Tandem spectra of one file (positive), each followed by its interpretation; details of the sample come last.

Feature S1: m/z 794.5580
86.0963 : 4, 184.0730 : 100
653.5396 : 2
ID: Best ion formula, uncertain: C45H79NO8P+. The spectrum may be mixed. It comes off at 18.0 min. Collision energy 27.5.

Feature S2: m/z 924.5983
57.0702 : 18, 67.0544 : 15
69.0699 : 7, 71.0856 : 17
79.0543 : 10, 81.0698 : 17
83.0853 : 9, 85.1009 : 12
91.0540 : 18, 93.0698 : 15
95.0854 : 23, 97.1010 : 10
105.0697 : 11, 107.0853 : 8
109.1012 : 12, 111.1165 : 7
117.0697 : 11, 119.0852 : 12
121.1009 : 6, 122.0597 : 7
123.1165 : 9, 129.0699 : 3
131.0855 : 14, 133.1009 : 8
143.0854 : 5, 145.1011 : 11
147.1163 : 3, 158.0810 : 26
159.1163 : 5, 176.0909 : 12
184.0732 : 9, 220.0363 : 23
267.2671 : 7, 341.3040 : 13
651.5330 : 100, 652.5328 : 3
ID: Best ion formula, uncertain: C50H87NO12P+. It comes off at 18.0 min. Collision energy 27.5.
Peak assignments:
  m/z 57.0702 C4H9+
  m/z 67.0544 C5H7+
  m/z 69.0699 C5H9+
  m/z 71.0856 C5H11+
  m/z 79.0543 C6H7+
  m/z 81.0698 C6H9+
  m/z 83.0853 C6H11+
  m/z 85.1009 C6H13+
  m/z 91.0540 C7H7+
  m/z 93.0698 C7H9+
  m/z 95.0854 C7H11+
  m/z 97.1010 C7H13+
  m/z 105.0697 C8H9+
  m/z 107.0853 C8H11+
  m/z 109.1012 C8H13+
  m/z 111.1165 C8H15+
  m/z 117.0697 C9H9+
  m/z 119.0852 C9H11+
  m/z 121.1009 C9H13+
  m/z 122.0597 C7H8NO+
  m/z 123.1165 C9H15+
  m/z 131.0855 C10H11+
  m/z 133.1009 C10H13+
  m/z 143.0854 C11H11+
  m/z 145.1011 C11H13+
  m/z 158.0810 C7H12NO3+
  m/z 159.1163 C12H15+
  m/z 176.0909 C7H14NO4+
  m/z 220.0363 C7H11NO5P+
  m/z 267.2671 C18H35O+
  m/z 341.3040 C21H41O3+

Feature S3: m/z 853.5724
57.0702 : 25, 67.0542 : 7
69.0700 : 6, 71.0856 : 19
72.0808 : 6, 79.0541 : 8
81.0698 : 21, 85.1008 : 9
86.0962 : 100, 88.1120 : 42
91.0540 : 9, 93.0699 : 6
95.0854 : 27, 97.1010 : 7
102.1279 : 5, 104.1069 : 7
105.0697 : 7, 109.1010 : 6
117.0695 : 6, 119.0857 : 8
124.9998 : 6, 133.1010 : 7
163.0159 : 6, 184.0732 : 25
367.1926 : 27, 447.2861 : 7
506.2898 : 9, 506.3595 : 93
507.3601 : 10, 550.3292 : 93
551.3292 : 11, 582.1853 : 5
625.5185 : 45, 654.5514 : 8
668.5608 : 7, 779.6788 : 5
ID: Best ion formula, uncertain: C46H82N2O10P+. This ion alone may not settle the call. It comes off at 18.0 min. Collision energy 27.5.
Peak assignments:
  m/z 57.0702 C4H9+
  m/z 67.0542 C5H7+
  m/z 69.0700 C5H9+
  m/z 71.0856 C5H11+
  m/z 72.0808 C4H10N+
  m/z 79.0541 C6H7+
  m/z 81.0698 C6H9+
  m/z 85.1008 C6H13+
  m/z 86.0962 C5H12N+
  m/z 88.1120 C5H14N+
  m/z 91.0540 C7H7+
  m/z 93.0699 C7H9+
  m/z 95.0854 C7H11+
  m/z 97.1010 C7H13+
  m/z 102.1279 C6H16N+
  m/z 104.1069 C5H14NO+
  m/z 105.0697 C8H9+
  m/z 109.1010 C8H13+
  m/z 117.0695 C9H9+
  m/z 119.0857 C9H11+
  m/z 124.9998 C2H6O4P+
  m/z 133.1010 C10H13+
  m/z 163.0159 C5H8O4P+
  m/z 506.3595 C26H53NO6P+
  m/z 550.3292 C30H49NO6P+
  m/z 625.5185 C41H69O4+
  m/z 668.5608 C43H74NO4+

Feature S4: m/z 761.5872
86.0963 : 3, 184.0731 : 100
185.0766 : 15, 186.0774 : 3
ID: Probably PC 34:1, C42H82NO8P, as [M+H]+. What was isolated is the M+1 isotope of that ion. It comes off at 18.0 min. Collision energy 27.5.

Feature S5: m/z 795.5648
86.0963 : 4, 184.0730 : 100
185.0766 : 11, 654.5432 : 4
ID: Best ion formula, uncertain: C44H80N2O8P+. The spectrum may be mixed. It comes off at 18.1 min. Collision energy 27.5.

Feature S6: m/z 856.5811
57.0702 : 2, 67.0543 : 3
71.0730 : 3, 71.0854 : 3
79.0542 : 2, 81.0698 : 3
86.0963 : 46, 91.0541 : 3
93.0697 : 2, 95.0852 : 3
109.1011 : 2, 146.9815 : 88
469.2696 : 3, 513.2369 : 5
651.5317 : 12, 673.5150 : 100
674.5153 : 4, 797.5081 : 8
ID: Probably PC 40:6, C48H84NO8P, as [M+Na]+. It comes off at 18.1 min. Collision energy 27.5.
Peak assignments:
  m/z 86.0963 C5H12N+
  m/z 146.9815 C2H5NaO4P+
  m/z 513.2369 C27H39NaO6P+
  m/z 797.5081 C45H75NaO8P+ loss of C3H9N

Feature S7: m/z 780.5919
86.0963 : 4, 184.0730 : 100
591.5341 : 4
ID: The ion is C45H83NO7P+. Likely class: Glycerophospholipids. A better scan would help confirm this. It comes off at 18.1 min. Collision energy 27.5.
Peak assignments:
  m/z 86.0963 C5H12N+
  m/z 591.5341 C38H71O4+

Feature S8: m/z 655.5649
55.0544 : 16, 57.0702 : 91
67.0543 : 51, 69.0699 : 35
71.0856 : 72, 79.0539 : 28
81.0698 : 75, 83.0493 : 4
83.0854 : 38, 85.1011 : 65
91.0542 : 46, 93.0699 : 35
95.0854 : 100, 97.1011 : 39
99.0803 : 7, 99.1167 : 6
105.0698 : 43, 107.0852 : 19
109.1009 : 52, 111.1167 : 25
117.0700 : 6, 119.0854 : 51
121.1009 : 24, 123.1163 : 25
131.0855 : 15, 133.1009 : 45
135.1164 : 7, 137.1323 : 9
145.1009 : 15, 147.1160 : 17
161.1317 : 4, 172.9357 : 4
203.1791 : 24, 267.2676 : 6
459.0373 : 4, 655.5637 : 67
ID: Best ion formula, uncertain: C43H75O4+. It comes off at 18.1 min. Collision energy 27.5.
Peak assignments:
  m/z 55.0544 C4H7+
  m/z 57.0702 C4H9+
  m/z 67.0543 C5H7+
  m/z 69.0699 C5H9+
  m/z 71.0856 C5H11+
  m/z 79.0539 C6H7+
  m/z 81.0698 C6H9+
  m/z 83.0493 C5H7O+
  m/z 83.0854 C6H11+
  m/z 85.1011 C6H13+
  m/z 91.0542 C7H7+
  m/z 93.0699 C7H9+
  m/z 95.0854 C7H11+
  m/z 97.1011 C7H13+
  m/z 99.0803 C6H11O+
  m/z 99.1167 C7H15+
  m/z 105.0698 C8H9+
  m/z 107.0852 C8H11+
  m/z 109.1009 C8H13+
  m/z 111.1167 C8H15+
  m/z 117.0700 C9H9+
  m/z 119.0854 C9H11+
  m/z 121.1009 C9H13+
  m/z 123.1163 C9H15+
  m/z 131.0855 C10H11+
  m/z 133.1009 C10H13+
  m/z 135.1164 C10H15+
  m/z 137.1323 C10H17+
  m/z 145.1009 C11H13+
  m/z 147.1160 C11H15+
  m/z 161.1317 C12H17+
  m/z 203.1791 C15H23+
  m/z 267.2676 C18H35O+
  m/z 655.5637 C43H75O4+ (precursor)

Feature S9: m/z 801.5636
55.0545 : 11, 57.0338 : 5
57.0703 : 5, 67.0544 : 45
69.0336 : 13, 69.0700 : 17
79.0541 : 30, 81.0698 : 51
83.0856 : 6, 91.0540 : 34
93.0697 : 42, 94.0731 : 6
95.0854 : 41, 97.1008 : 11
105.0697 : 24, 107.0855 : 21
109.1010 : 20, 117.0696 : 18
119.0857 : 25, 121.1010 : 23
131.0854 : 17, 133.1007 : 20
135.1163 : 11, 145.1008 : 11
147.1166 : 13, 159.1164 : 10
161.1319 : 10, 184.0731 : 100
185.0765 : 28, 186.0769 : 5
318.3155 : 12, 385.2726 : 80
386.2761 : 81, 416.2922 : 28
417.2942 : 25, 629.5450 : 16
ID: Small ions: 161.1319 C12H17+, 159.1164 C12H15+, 147.1166 C11H15+, 145.1008 C11H13+, 135.1163 C10H15+, 133.1007 C10H13+, 131.0854 C10H11+, 121.1010 C9H13+, 119.0857 C9H11+, 117.0696 C9H9+, 109.1010 C8H13+, 107.0855 C8H11+, 105.0697 C8H9+, 97.1008 C7H13+, 95.0854 C7H11+, 93.0697 C7H9+, 91.0540 C7H7+, 83.0856 C6H11+, 81.0698 C6H9+, 79.0541 C6H7+, 69.0700 C5H9+, 69.0336 C4H5O+, 67.0544 C5H7+, 57.0703 C4H9+, 57.0338 C3H5O+, 55.0545 C4H7+. Commonly read as 91.0540 (benzyl or tropylium), though other structures fit. Formula: undetermined. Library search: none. It comes off at 18.1 min. Collision energy 27.5.

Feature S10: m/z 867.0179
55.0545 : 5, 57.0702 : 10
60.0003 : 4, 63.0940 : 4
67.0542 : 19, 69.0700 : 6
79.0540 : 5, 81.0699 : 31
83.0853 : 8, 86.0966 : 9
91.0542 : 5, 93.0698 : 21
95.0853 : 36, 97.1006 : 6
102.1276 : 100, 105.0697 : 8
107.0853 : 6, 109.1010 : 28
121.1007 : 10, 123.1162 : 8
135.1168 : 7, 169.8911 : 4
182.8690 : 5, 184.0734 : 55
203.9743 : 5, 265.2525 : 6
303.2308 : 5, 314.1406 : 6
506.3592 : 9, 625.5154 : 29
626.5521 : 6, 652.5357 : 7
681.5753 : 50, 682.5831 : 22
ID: Small ions: 135.1168 C10H15+, 123.1162 C9H15+, 121.1007 C9H13+, 109.1010 C8H13+, 107.0853 C8H11+, 105.0697 C8H9+, 102.1276 C6H16N+, 97.1006 C7H13+, 95.0853 C7H11+, 93.0698 C7H9+, 91.0542 C7H7+, 86.0966 C5H12N+, 83.0853 C6H11+, 81.0699 C6H9+, 79.0540 C6H7+, 69.0700 C5H9+, 67.0542 C5H7+, 57.0702 C4H9+, 55.0545 C4H7+. Formula: undetermined. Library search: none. It comes off at 18.1 min. Collision energy 27.5.

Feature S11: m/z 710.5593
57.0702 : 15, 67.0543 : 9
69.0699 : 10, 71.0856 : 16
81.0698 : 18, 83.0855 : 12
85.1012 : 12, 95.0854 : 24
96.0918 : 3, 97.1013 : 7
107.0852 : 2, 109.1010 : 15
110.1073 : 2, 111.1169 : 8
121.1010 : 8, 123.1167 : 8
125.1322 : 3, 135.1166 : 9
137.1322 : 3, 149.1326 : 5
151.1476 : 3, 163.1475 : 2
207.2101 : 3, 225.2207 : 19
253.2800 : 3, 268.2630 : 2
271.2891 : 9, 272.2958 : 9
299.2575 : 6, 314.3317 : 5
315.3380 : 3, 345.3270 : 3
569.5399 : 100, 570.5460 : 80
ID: Precursor loses C2H8NO4P to 569.5399. Small ions: 149.1326 C11H17+, 135.1166 C10H15+, 123.1167 C9H15+, 121.1010 C9H13+, 111.1169 C8H15+, 109.1010 C8H13+, 97.1013 C7H13+, 95.0854 C7H11+, 85.1012 C6H13+, 83.0855 C6H11+, 81.0698 C6H9+, 71.0856 C5H11+, 69.0699 C5H9+, 67.0543 C5H7+, 57.0702 C4H9+. Formula: undetermined. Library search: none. It comes off at 18.1 min. Collision energy 27.5.

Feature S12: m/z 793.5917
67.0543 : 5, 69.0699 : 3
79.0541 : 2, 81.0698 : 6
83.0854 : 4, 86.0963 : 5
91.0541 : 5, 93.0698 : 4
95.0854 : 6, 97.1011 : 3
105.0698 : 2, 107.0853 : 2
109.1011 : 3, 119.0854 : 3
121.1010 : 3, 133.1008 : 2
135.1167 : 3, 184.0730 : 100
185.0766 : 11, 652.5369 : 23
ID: Probably PC O-38:6, C46H82NO7P, as [M+H]+. What was isolated is the M+1 isotope of that ion. The spectrum may be mixed. It comes off at 18.1 min. Collision energy 27.5.

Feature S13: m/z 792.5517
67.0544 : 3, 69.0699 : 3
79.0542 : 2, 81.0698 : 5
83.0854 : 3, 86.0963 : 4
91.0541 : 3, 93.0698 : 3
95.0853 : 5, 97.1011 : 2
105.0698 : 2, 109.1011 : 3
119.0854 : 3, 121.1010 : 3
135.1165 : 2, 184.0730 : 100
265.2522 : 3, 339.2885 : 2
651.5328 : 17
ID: Best ion formula, uncertain: C45H79NO8P+. It comes off at 18.2 min. Collision energy 27.5.
Peak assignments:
  m/z 81.0698 C6H9+
  m/z 86.0963 C5H12N+
  m/z 95.0853 C7H11+
  m/z 651.5328 C43H71O4+

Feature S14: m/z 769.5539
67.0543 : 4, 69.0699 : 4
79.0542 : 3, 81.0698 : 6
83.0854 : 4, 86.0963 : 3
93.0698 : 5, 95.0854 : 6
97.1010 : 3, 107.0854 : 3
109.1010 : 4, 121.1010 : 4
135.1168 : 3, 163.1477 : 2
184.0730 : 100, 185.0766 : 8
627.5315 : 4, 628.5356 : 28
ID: Precursor loses C2H8NO4P to 628.5356. Small ions: 95.0854 C7H11+, 81.0698 C6H9+. Formula: undetermined. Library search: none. It comes off at 18.2 min. Collision energy 27.5.

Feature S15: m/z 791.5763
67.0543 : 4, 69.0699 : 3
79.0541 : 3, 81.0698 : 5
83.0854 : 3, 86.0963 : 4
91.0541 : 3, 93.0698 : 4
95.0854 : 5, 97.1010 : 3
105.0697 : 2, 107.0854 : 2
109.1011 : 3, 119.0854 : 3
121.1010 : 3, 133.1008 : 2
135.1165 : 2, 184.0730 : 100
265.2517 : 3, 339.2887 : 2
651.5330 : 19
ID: Probably PC O-38:7, C46H80NO7P, as [M+H]+. What was isolated is the M+1 isotope of that ion. It comes off at 18.2 min. Collision energy 27.5.

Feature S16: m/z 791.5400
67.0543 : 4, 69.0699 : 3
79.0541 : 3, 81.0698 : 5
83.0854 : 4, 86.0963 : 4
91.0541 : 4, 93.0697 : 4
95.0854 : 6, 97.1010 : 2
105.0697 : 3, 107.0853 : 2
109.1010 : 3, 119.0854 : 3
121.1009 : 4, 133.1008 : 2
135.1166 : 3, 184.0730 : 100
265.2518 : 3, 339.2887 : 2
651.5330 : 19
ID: Best ion formula, uncertain: C45H77NO8P+. The spectrum may be mixed. It comes off at 18.2 min. Collision energy 27.5.

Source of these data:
Acquired on: Thermo Q Exactive Orbitrap
Method: positive mode
Run type: pooled QC
This injection: sample source: Heart; material: Heart; treatment: Control Diet
Title: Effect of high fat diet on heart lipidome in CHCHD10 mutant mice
